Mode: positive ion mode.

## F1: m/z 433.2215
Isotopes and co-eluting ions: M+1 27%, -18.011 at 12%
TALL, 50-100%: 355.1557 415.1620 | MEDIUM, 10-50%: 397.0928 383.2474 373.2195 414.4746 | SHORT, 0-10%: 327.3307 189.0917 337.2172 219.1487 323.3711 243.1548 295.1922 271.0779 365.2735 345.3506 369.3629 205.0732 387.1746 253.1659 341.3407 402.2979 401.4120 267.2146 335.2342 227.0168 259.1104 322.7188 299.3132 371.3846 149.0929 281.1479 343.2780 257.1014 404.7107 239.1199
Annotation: Ion formula probably C24H33O7+. Retention time: 5263 s. Energy setting: 35.

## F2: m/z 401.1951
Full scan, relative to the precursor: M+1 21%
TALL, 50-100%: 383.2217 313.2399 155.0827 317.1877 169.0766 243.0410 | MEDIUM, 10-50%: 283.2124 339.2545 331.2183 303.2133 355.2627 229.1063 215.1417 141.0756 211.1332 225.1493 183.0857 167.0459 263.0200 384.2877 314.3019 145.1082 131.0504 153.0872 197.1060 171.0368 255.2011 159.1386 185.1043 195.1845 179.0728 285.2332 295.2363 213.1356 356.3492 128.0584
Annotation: Fragments with one fitting formula: 169.0766 C11H9N2+, 159.1386 C9H19O2+, 145.1082 C5H13N4O+. Retention time: 5264 s. Energy setting: 35.

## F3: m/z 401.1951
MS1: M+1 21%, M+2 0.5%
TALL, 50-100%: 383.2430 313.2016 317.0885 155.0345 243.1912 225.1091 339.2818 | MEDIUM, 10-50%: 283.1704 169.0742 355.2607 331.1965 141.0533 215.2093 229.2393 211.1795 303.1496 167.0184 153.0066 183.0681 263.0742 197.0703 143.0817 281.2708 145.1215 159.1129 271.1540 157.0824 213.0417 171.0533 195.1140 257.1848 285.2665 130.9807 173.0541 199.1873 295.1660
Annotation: Fragments with one fitting formula: 159.1129 C7H15N2O2+, 155.0345 C7H7O4+, 143.0817 C6H11N2O2+. Retention time: 5265 s. Energy setting: 35.

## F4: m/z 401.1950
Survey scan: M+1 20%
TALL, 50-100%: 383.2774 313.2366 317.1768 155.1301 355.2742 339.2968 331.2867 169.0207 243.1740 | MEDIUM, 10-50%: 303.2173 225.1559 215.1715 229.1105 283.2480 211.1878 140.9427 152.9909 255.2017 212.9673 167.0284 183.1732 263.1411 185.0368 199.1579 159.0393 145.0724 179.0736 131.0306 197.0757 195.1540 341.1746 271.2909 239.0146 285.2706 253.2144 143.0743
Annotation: Neutral losses: C2H4O2 to 341.1746, H3PO4 to 303.2173. Retention time: 5268 s. Energy setting: 35.

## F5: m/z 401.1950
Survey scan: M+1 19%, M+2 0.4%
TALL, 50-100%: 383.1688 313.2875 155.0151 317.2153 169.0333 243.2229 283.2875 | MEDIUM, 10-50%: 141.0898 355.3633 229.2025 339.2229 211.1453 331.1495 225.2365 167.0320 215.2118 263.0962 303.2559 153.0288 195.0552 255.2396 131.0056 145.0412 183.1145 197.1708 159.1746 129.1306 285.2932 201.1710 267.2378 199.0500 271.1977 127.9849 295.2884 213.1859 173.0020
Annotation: Fragments with one fitting formula: 159.1746 C10H23O+, 153.0288 C6H5N2O3+. Retention time: 5275 s. Energy setting: 35.

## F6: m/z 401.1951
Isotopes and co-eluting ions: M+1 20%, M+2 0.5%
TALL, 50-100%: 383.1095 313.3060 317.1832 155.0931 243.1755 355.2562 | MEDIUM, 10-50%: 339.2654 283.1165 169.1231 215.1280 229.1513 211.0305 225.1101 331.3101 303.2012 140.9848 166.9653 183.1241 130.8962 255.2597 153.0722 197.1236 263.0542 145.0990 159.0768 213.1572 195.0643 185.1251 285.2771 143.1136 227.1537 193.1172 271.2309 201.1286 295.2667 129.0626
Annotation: Fragments with one fitting formula: 169.1231 C10H17O2+, 159.0768 C6H11N2O3+. Retention time: 5280 s. Energy setting: 35.

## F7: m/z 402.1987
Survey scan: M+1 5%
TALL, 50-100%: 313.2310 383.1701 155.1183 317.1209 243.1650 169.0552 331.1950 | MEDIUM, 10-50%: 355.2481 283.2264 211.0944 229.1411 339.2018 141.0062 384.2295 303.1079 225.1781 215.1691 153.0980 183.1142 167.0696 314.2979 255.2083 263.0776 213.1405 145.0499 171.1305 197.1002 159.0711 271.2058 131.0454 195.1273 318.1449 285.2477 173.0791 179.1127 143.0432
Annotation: Fragments with one fitting formula: 155.1183 C8H15N2O+. Retention time: 5295 s. Energy setting: 35.

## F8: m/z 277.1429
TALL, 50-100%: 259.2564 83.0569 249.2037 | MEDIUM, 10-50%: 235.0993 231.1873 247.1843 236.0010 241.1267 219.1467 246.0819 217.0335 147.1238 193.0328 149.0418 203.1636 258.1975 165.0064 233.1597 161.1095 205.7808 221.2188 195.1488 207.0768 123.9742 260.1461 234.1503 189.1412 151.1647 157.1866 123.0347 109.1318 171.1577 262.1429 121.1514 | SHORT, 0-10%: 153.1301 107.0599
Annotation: Fragments with one fitting formula: 147.1238 C5H15N4O+, 107.0599 C6H7N2+. Retention time: 5317 s. Energy setting: 35.

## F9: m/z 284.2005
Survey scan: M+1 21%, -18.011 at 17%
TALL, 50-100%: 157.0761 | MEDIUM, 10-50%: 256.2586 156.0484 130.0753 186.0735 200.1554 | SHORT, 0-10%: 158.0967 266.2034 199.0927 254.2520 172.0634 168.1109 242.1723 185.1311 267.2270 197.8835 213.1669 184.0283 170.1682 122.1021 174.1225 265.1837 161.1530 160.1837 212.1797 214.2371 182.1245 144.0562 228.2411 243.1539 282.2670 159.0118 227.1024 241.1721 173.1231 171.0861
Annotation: Fragments with one fitting formula: 158.0967 C11H12N+. Retention time: 5321 s. Energy setting: 35.

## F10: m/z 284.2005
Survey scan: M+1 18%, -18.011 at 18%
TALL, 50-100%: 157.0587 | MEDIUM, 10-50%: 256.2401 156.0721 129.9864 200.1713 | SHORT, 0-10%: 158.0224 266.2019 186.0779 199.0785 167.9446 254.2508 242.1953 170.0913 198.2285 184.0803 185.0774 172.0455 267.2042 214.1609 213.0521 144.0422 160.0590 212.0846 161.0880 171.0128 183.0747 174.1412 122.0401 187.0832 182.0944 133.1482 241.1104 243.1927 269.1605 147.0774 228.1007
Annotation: Ion formula probably C19H26NO+. The call may need more than this one scan. Some main peaks are unassigned, so the spectrum may be mixed. Retention time: 5327 s. Energy setting: 35.

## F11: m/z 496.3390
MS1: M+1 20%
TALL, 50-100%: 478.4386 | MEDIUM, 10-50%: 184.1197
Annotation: Ion formula probably C24H51NO7P+. This scan alone may not settle the call. Some main peaks are unassigned, so the spectrum may be mixed. Retention time: 5332 s. Energy setting: 35.

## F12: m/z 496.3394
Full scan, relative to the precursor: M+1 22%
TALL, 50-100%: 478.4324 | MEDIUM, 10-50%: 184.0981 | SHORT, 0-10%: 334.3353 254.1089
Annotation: Ion formula probably C24H51NO7P+. This scan alone may not settle the call. Some main peaks are unassigned, so the spectrum may be mixed. Retention time: 5333 s. Energy setting: 35.

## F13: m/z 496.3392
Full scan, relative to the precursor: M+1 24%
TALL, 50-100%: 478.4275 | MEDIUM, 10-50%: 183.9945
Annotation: Ion formula probably C24H51NO7P+. Some main peaks are unassigned, so the spectrum may be mixed. Retention time: 5335 s. Energy setting: 35.

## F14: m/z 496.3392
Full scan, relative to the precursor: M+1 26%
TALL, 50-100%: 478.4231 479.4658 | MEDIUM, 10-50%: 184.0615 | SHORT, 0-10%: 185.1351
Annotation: Ion formula probably C24H51NO7P+. This scan alone may not settle the call. Some main peaks are unassigned, so the spectrum may be mixed. Retention time: 5338 s. Energy setting: 35.

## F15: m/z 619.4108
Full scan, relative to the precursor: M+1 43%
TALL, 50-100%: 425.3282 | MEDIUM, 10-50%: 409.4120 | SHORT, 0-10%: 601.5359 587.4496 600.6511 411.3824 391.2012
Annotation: Tentative formulas, best first: C38H55N2O5+ (57% of fragment height). Retention time: 5338 s. Energy setting: 35.

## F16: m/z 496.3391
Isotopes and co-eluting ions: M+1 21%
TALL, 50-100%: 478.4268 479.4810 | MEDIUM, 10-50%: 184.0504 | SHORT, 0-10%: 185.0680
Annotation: Ion formula probably C24H51NO7P+. Some main peaks are unassigned, so the spectrum may be mixed. Retention time: 5339 s. Energy setting: 35.

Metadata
Listed for the study as a whole: Petroselinum crispum, blank sample
Acquired on: LTQ-FT (Thermo Fisher Scientific)
Sample: cultivar: Paramount; tissue: root; treatment: cultivation shelf grown, 34S labeled; organism: Petroselinum crispum
Study: LC-MS analysis of parsley
Repository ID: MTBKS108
